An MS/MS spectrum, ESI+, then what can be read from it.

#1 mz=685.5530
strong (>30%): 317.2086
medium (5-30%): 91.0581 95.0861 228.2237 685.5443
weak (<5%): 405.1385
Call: Best ion formula, uncertain: C45H74NaO3+. Eluted at 25.0 min.

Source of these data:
Organism: Homo sapiens
Acquired on: Q Exactive Plus
Material: blood plasma
Extract: MTBE/methanol
Title: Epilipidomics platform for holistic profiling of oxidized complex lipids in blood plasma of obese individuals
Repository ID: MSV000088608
